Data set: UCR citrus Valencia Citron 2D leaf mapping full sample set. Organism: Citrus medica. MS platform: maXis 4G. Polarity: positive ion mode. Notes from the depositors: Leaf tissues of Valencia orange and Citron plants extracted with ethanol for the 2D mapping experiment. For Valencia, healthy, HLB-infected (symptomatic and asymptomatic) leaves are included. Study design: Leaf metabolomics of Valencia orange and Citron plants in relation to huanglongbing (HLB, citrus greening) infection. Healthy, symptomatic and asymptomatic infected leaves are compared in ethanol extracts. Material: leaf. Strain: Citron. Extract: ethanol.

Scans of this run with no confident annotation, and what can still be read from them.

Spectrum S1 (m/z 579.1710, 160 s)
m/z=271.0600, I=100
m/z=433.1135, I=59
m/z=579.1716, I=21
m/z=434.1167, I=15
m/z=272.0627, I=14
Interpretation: [M+H]+ of C27H30O14; a weak lead is Isorhoifolin, CC1OC(OCC2OC(Oc3cc(O)c4c(=O)cc(-c5ccc(O)cc5)oc4c3)C(O)C(O)C2O)C(O)C(O)C1O or something close to it.
Ranked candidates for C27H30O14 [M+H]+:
- Isorhoifolin, CC1OC(OCC2OC(Oc3cc(O)c4c(=O)cc(-c5ccc(O)cc5)oc4c3)C(O)C(O)C2O)C(O)C(O)C1O: 68%
- none of these: 32%
Annotated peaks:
- 271.0600 = C15H11O5+
- 433.1135 = C21H21O10+
- 579.1716 = precursor

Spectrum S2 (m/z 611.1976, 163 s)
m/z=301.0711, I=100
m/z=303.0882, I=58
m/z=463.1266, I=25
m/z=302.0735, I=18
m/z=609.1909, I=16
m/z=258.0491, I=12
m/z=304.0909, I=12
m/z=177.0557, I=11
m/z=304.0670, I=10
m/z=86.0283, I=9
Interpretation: Composition C28H35O15+; not identified further. A better scan would help confirm this.

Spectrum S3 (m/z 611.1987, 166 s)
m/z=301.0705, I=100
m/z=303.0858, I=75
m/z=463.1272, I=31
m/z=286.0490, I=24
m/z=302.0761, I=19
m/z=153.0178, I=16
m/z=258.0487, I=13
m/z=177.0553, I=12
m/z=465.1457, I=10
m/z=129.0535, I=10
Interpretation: [M+H]+ of C28H34O15; probably Hesperidin, COc1ccc(C2CC(=O)c3c(O)cc(OC4OC(COC5OC(C)C(O)C(O)C5O)C(O)C(O)C4O)cc3O2)cc1O or a near isomer. Likely class: Flavonoids.
Ranked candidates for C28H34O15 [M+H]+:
- Hesperidin, COc1ccc(C2CC(=O)c3c(O)cc(OC4OC(COC5OC(C)C(O)C(O)C5O)C(O)C(O)C4O)cc3O2)cc1O: 34%
- Neohesperidin, COc1ccc(C2CC(=O)c3c(O)cc(OC4OC(CO)C(O)C(O)C4OC4OC(C)C(O)C(O)C4O)cc3O2)cc1O: 4%
- Clematin, COc1cc(C2CC(=O)c3c(O)cc(OC4OC(COC5OC(C)C(O)C(O)C5O)C(O)C(O)C4O)cc3O2)ccc1O: 4%
- COc1ccc(C=CC(=O)c2c(O)cc(OC3OC(CO)C(O)C(O)C3OC3OC(C)C(O)C(O)C3O)cc2O)cc1O: 4%
- none of these: 54%
Annotated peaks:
- 129.0535 = C6H9O3+
- 153.0178 = C7H5O4+
- 177.0553 = C10H9O3+
- 301.0705 = C16H13O6+
- 303.0858 = C16H15O6+

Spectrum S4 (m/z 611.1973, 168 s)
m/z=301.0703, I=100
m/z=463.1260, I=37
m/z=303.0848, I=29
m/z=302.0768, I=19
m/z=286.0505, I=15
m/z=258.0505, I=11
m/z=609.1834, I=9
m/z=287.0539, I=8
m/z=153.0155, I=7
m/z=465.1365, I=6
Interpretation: [M+H]+ of C28H34O15; probably Hesperidin, COc1ccc(C2CC(=O)c3c(O)cc(OC4OC(COC5OC(C)C(O)C(O)C5O)C(O)C(O)C4O)cc3O2)cc1O or a near isomer. Likely class: Flavonoids.
Ranked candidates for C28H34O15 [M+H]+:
- Hesperidin, COc1ccc(C2CC(=O)c3c(O)cc(OC4OC(COC5OC(C)C(O)C(O)C5O)C(O)C(O)C4O)cc3O2)cc1O: 34%
- Neohesperidin, COc1ccc(C2CC(=O)c3c(O)cc(OC4OC(CO)C(O)C(O)C4OC4OC(C)C(O)C(O)C4O)cc3O2)cc1O: 4%
- Clematin, COc1cc(C2CC(=O)c3c(O)cc(OC4OC(COC5OC(C)C(O)C(O)C5O)C(O)C(O)C4O)cc3O2)ccc1O: 4%
- COc1ccc(C=CC(=O)c2c(O)cc(OC3OC(CO)C(O)C(O)C3OC3OC(C)C(O)C(O)C3O)cc2O)cc1O: 4%
- none of these: 54%
Annotated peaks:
- 287.0539 = C15H11O6+
- 301.0703 = C16H13O6+
- 303.0848 = C16H15O6+
- 463.1260 = C22H23O11+
- 465.1365 = C22H25O11+

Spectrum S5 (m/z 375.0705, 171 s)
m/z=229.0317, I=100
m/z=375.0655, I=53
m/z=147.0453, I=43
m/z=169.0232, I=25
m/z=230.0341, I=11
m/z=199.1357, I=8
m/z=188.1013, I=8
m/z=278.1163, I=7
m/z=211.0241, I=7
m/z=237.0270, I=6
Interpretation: Ion formula probably C16H16NaO9+. A better scan would help confirm this.
Ranked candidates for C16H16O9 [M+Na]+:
- COC(=O)CC(C(=O)O)C(OC(=O)C=Cc1ccc(O)cc1)C(=O)O: 21%
- none of these: 79%
Annotated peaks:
- 211.0241 = C9H7O6+
- 375.0655 = precursor

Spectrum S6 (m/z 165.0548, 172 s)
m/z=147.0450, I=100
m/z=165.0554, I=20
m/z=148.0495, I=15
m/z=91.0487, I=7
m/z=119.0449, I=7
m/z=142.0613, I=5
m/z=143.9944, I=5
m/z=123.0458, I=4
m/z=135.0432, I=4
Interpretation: Composition C9H9O3+; not identified further. A better scan would help confirm this.

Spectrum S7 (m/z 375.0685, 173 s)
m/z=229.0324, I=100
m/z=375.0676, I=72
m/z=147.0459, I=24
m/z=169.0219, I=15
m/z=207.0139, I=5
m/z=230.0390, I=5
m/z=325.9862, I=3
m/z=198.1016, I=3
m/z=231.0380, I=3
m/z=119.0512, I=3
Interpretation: Ion formula probably C16H16NaO9+. A better scan would help confirm this.
Ranked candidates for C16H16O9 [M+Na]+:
- COC(=O)CC(C(=O)O)C(OC(=O)C=Cc1ccc(O)cc1)C(=O)O: 21%
- none of these: 79%
Annotated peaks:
- 207.0139 = C6H7O8+
- 375.0676 = precursor

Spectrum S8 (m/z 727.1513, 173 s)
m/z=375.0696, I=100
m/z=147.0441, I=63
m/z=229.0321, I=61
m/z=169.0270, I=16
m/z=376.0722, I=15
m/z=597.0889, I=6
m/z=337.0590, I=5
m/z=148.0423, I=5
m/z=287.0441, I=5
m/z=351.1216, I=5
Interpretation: Ion formula probably C32H32NaO18+.
Annotated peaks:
- 147.0441 = C9H7O2+
- 597.0889 = C28H21O15+

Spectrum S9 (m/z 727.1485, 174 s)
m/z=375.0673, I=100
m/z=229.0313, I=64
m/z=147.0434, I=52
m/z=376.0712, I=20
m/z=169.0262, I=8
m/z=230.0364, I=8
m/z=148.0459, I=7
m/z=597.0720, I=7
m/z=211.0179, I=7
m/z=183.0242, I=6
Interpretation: Ion formula probably C32H32NaO18+.
Annotated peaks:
- 147.0434 = C9H7O2+
- 169.0262 = C9H6NaO2+
- 229.0313 = C7H10NaO7+

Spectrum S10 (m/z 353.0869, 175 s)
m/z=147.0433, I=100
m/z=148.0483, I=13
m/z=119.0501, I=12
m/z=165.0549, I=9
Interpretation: Ion formula probably C16H17O9+.
Annotated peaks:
- 119.0501 = C8H7O+
- 147.0433 = C9H7O2+
- 165.0549 = C9H9O3+

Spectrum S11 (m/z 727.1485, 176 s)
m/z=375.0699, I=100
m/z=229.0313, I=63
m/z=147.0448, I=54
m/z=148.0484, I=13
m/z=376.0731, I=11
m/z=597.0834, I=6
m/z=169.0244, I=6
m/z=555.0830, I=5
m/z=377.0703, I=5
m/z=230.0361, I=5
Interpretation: Ion formula probably C32H32NaO18+.
Annotated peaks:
- 147.0448 = C9H7O2+
- 169.0244 = C9H6NaO2+
- 229.0313 = C7H10NaO7+

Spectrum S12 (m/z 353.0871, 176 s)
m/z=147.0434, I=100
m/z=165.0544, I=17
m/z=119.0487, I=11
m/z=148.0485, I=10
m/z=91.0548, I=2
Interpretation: Ion formula probably C16H17O9+.
Annotated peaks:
- 119.0487 = C8H7O+
- 147.0434 = C9H7O2+
- 165.0544 = C9H9O3+

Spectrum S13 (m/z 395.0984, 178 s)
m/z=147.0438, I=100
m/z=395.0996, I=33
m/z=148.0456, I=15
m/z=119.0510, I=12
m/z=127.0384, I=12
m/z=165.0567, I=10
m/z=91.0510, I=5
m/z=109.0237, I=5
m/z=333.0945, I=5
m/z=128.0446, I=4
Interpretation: Ion formula probably C18H19O10+. Possibly formed in the source.
Annotated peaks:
- 127.0384 = C6H7O3+
- 147.0438 = C9H7O2+
- 333.0945 = C17H17O7+ (loss of CH2O3)
- 395.0996 = precursor

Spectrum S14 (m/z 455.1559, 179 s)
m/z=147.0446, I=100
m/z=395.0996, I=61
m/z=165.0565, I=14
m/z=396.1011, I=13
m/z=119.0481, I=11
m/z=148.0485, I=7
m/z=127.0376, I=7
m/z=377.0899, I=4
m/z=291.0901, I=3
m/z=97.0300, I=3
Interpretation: Ion formula probably C21H27O11+. A better scan would help confirm this.
Annotated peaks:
- 119.0481 = C8H7O+
- 127.0376 = C6H7O3+
- 147.0446 = C9H7O2+

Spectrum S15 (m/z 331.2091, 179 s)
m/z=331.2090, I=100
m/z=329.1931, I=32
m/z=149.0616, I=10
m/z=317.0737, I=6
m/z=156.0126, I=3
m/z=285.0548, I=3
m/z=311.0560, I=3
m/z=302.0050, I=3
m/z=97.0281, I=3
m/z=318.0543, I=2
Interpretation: Composition C15H32NaO6+; not identified further. This ion alone may not settle the call.

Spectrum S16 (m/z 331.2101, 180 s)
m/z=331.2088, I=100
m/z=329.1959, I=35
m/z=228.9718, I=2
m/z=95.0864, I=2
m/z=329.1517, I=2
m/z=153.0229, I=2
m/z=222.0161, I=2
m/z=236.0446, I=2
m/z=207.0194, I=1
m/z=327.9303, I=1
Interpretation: Composition C15H32NaO6+; not identified further. This ion alone may not settle the call.

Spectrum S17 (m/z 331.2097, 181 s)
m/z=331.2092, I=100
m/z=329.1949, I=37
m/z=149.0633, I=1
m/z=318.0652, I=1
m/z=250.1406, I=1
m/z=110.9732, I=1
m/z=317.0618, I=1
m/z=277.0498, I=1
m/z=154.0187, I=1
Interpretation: Composition C15H32NaO6+; not identified further. This ion alone may not settle the call.

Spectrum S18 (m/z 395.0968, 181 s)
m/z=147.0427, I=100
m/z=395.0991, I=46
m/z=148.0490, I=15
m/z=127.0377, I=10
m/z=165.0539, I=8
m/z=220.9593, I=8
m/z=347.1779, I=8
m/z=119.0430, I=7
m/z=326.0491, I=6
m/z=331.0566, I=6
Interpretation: Ion C18H19O10+, likely [M+H-H2O]+ of C18H20O11; structure open. A better scan would help confirm this.
Annotated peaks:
- 127.0377 = C6H7O3+
- 147.0427 = C9H7O2+
- 165.0539 = C9H9O3+
- 395.0991 = precursor

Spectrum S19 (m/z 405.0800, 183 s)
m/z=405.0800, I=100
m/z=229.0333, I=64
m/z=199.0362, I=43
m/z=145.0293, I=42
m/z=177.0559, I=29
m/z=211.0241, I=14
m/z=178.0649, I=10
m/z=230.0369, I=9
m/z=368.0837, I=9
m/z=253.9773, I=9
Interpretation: Ion formula probably C17H18NaO10+.
Ranked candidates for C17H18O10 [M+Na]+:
- COC(=O)C(O)C1OC(=O)C(O)C1OC(=O)C=Cc1ccc(O)c(OC)c1: 11%
- COC(=O)C(CC(=O)O)C(OC(=O)C=Cc1ccc(O)c(OC)c1)C(=O)O (in silico): 5%
- none of these: 84%
Annotated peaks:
- 145.0293 = C9H5O2+
- 199.0362 = C10H8NaO3+
- 211.0241 = C9H7O6+
- 229.0333 = C9H9O7+
- 405.0800 = precursor

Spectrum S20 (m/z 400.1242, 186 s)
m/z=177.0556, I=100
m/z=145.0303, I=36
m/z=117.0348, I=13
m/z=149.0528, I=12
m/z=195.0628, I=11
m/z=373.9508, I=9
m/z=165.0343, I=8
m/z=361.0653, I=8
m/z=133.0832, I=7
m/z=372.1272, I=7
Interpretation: Ion formula probably C17H22NO10+. This ion alone may not settle the call.
Annotated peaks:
- 177.0556 = C10H9O3+
- 372.1272 = C16H22NO9+ (loss of CO)

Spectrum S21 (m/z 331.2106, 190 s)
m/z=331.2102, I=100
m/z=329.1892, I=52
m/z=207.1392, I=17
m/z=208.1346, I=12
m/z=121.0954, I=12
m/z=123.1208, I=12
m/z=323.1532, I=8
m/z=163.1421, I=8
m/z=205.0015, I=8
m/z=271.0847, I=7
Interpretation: Ion formula probably C15H32NaO6+. This ion alone may not settle the call.

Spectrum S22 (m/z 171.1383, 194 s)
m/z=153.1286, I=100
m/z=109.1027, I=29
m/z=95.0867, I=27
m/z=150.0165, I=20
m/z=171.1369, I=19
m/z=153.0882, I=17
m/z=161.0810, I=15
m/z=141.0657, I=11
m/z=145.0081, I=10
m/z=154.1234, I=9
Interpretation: Composition C10H19O2+; not identified further. A better scan would help confirm this.

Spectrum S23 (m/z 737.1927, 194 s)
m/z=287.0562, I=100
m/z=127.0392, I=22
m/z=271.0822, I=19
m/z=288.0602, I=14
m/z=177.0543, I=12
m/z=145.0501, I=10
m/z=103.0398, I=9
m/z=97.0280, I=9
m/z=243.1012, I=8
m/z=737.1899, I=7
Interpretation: Ion C33H37O19+, likely [M+H]+ of C33H36O19; structure open.
Annotated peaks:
- 97.0280 = C5H5O2+
- 103.0398 = C4H7O3+
- 127.0392 = C6H7O3+
- 145.0501 = C6H9O4+
- 177.0543 = C10H9O3+
- 243.1012 = C15H15O3+
- 271.0822 = C12H15O7+
- 287.0562 = C15H11O6+
- 737.1899 = precursor

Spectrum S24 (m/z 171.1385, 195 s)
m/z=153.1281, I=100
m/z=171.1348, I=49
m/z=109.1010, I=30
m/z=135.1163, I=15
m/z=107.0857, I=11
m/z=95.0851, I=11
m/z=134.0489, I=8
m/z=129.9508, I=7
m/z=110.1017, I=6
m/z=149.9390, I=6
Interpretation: [M+H]+ of C10H18O2; a weak lead is delta-Decalactone, CCCCCC1CCCC(=O)O1 or something close to it. A better scan would help confirm this.
Ranked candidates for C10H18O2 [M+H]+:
- delta-Decalactone, CCCCCC1CCCC(=O)O1: 35%
- gamma-Decalactone, CCCCCCC1CCC(=O)O1: 5%
- none of these: 60%
Annotated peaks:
- 95.0851 = C7H11+ (loss of C3H8O2)
- 107.0857 = C8H11+ (loss of C2H8O2)
- 109.1010 = C8H13+ (loss of C2H6O2)
- 135.1163 = C10H15+ (loss of 2 H2O)
- 153.1281 = C10H17O+ (loss of H2O)

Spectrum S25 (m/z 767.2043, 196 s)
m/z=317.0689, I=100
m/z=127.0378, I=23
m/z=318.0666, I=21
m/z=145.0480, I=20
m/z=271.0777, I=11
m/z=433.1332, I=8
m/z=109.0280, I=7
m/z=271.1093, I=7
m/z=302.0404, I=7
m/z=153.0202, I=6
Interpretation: Ion C34H39O20+, likely [M+H]+ of C34H38O20; structure open.
Ranked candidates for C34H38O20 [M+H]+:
- COc1cc(-c2oc3cc(O)cc(O)c3c(=O)c2OC2OC(COC(=O)CC(C)(O)CC(=O)O)C(O)C(O)C2OC2OC(C)C(=O)C(O)C2O)ccc1O (in silico): 11%
- none of these: 89%
Annotated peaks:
- 109.0280 = C6H5O2+
- 127.0378 = C6H7O3+
- 145.0480 = C6H9O4+
- 271.1093 = C20H15O+
- 317.0689 = C9H17O12+
- 433.1332 = C18H25O12+

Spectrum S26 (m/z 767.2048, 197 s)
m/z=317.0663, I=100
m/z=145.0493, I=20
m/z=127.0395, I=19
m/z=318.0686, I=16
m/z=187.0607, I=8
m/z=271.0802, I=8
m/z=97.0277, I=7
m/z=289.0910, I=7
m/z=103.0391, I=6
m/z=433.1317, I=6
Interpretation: Ion C34H39O20+, likely [M+H]+ of C34H38O20; structure open.
Ranked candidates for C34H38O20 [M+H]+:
- COc1cc(-c2oc3cc(O)cc(O)c3c(=O)c2OC2OC(COC(=O)CC(C)(O)CC(=O)O)C(O)C(O)C2OC2OC(C)C(=O)C(O)C2O)ccc1O (in silico): 11%
- none of these: 89%
Annotated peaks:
- 97.0277 = C5H5O2+
- 103.0391 = C4H7O3+
- 127.0395 = C6H7O3+
- 145.0493 = C6H9O4+
- 187.0607 = C8H11O5+
- 271.0802 = C12H15O7+
- 289.0910 = C12H17O8+
- 317.0663 = C16H13O7+
- 433.1317 = C18H25O12+

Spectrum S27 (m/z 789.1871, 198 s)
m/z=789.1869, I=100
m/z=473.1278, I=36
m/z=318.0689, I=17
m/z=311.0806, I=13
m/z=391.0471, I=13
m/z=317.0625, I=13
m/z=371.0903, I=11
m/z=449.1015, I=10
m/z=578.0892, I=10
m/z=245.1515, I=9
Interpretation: Ion formula probably C34H38NaO20+. This ion alone may not settle the call.
Annotated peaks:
- 449.1015 = C19H22NaO11+

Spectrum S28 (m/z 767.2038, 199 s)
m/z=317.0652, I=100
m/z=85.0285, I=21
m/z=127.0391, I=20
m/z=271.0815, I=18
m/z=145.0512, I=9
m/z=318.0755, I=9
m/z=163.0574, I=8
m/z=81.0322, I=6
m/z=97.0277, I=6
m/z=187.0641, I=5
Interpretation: Ion C34H39O20+, likely [M+H]+ of C34H38O20; structure open.
Ranked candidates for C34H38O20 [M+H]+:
- COc1cc(-c2oc3cc(O)cc(O)c3c(=O)c2OC2OC(COC(=O)CC(C)(O)CC(=O)O)C(O)C(O)C2OC2OC(C)C(=O)C(O)C2O)ccc1O (in silico): 11%
- none of these: 89%
Annotated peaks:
- 81.0322 = C5H5O+
- 85.0285 = C4H5O2+
- 97.0277 = C5H5O2+
- 127.0391 = C6H7O3+
- 271.0815 = C12H15O7+
- 317.0652 = C16H13O7+

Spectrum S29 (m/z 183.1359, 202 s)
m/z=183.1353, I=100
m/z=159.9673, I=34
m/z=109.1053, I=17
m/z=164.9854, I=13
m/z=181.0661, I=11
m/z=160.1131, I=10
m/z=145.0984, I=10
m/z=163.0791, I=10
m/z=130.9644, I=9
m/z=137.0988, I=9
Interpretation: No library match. No formula scored well.

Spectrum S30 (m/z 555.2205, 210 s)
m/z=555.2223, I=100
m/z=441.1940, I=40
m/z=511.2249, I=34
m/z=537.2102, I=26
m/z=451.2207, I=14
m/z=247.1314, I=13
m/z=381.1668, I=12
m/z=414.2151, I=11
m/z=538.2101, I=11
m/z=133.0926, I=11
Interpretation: Ion formula probably C28H36NaO10+.

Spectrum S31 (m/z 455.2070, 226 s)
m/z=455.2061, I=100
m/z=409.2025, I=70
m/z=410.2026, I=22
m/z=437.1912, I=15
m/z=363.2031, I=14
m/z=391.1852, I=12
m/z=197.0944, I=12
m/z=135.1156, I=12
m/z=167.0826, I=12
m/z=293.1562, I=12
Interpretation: Ion formula probably C26H31O7+. A better scan would help confirm this.

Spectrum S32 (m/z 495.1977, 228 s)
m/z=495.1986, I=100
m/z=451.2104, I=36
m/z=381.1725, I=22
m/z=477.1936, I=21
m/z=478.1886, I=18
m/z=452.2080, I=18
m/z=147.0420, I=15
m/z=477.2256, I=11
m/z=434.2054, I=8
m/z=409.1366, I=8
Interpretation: Ion formula probably C26H32NaO8+.

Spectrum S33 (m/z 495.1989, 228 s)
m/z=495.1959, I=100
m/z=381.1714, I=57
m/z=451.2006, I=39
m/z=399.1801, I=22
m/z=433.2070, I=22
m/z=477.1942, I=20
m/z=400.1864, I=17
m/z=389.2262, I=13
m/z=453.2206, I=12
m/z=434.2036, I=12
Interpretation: Ion formula probably C26H32NaO8+. A better scan would help confirm this.

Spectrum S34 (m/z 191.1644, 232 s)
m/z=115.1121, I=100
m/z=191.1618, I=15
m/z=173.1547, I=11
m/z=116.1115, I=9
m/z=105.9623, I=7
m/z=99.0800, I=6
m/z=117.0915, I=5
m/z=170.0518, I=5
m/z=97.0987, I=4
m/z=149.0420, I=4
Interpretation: Ion C10H23O3+, likely [M+H]+ of C10H22O3; structure open. Likely class: Organooxygen compounds. A better scan would help confirm this.
Ranked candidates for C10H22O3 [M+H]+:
- 1-(1-butoxypropan-2-yloxy)propan-2-ol, CCCCOCC(C)OCC(C)O: 13%
- none of these: 87%
Annotated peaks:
- 99.0800 = C6H11O+ (loss of C4H12O2)
- 115.1121 = C7H15O+ (loss of C3H8O2)
- 117.0915 = C6H13O2+ (loss of C4H10O)
- 191.1618 = precursor
